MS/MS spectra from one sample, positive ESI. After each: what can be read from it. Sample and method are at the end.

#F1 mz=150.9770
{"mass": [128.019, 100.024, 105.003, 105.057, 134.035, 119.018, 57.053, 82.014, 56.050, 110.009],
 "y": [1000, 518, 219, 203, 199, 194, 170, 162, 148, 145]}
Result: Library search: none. No formula scored well. Retention 0.3 min.

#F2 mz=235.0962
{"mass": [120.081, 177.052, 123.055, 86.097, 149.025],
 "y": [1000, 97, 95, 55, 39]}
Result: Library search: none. No formula scored well. Fragments with one fitting formula: 86.097 C5H12N+. Retention 0.6 min.

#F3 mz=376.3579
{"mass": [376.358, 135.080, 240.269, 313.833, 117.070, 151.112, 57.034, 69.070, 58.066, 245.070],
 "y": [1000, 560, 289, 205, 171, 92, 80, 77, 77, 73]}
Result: C25H46NO+; most likely C25H46NO as [M]+. No structure assigned. Estimated probability 0.89. Retention 5.4 min.
Peak formulas, by exact mass: 57.034 C3H5O+; 58.066 C3H8N+; 69.070 C5H9+; 117.070 C9H9+; 135.080 C9H11O+; 151.112 C10H15O+; 240.269 C16H34N+; 376.358 C25H46NO+ (precursor)
Possible structures for C25H46NO [M]+ (probability): CCCCCCCCCCCCCC[N+](C)(C)C(C)C(O)c1ccccc1 (in silico) 0.23; none of these 0.77

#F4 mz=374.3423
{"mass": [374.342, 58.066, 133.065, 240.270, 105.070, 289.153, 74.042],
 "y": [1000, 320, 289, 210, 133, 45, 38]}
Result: C25H44NO+; most likely C25H44NO as [M]+. No structure assigned. Estimated probability 0.86. Retention 5.6 min.
Peak formulas, by exact mass: 58.066 C3H8N+; 105.070 C8H9+; 133.065 C9H9O+; 240.270 C16H34N+; 374.342 C25H44NO+ (precursor)
Possible structures for C25H44NO [M]+ (probability): CCCCCCCCCCCCCC[N+](C)(C)Cc1ccc(C(C)=O)cc1 (in silico) 0.17; none of these 0.83

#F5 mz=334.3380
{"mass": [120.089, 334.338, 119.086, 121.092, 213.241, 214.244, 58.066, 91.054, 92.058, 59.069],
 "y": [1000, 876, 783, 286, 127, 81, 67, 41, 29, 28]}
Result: Ion formula C23H42N+; adduct and structure open. The selected precursor is its M+2 isotope peak. Retention 5.6 min.

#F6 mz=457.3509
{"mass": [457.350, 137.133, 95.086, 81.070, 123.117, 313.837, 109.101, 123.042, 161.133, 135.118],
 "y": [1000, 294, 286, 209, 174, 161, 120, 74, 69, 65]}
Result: Tentatively CCCCCCCCCCCCCCOCCOCCOCCOCCOCCO or a related isomer (C24H50O6, [M+Na]+). This ion alone may not settle the call. Estimated probability 0.51. Retention 6.4 min.
Peak formulas, by exact mass: 81.070 C6H9+; 95.086 C7H11+; 109.101 C8H13+; 123.117 C9H15+; 135.118 C10H15+; 137.133 C10H17+; 161.133 C12H17+; 457.350 C24H50NaO6+ (precursor)

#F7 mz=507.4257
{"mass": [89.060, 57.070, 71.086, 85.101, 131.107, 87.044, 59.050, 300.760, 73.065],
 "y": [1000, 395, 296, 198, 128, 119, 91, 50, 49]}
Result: Tentatively CCCCCCCCCCCCOCCOCCOCCOCCOCCOCCOCCCC or a related isomer (C28H58O7, [M+H]+). Estimated probability 0.53. Retention 6.9 min.
Peak formulas, by exact mass: 57.070 C4H9+; 59.050 C3H7O+; 71.086 C5H11+; 73.065 C4H9O+; 85.101 C6H13+; 87.044 C4H7O2+; 131.107 C7H15O2+
Possible structures for C28H58O7 [M+H]+ (probability): CCCCCCCCCCCCOCCOCCOCCOCCOCCOCCOCCCC 0.53; CCCCCCCCCCCCCCCCOCCOCCOCCOCCOCCOCCO 0.15; none of these 0.32

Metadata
Organism or sample type: Homo sapiens
Mass spectrometer: Q Exactive
Material: skin swab
Title: Pharm vs Control Skin study
Repository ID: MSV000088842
